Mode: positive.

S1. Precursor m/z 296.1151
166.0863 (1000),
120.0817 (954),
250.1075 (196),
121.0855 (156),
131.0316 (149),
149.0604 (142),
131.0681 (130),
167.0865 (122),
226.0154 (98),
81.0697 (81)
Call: Losses from the precursor: C6H8O6 to 120.0817. Fragments with one fitting formula: 81.0697 C6H9+. Tentative formulas, best first: C13H19N3O3P+ 0.12. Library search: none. Elutes at 155 s.

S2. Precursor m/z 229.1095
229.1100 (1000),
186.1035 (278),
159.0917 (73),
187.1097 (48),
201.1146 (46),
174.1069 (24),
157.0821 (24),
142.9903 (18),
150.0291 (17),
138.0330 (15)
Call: Losses from the precursor: CO to 201.1146, HNCO to 186.1035. Formula: undetermined. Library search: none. Elutes at 202 s.

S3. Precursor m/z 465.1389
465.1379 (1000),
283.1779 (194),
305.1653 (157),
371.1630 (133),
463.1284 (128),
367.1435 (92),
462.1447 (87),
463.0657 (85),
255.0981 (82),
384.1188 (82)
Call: Formula: undetermined. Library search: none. Elutes at 127 s.

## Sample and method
Source: Homo sapiens
Instrument: maXis
Study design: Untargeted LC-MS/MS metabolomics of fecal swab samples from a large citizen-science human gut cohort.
Material: feces
Extract: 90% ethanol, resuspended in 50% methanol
Dataset: AmericanGut3K dataset
Tags: Fecal
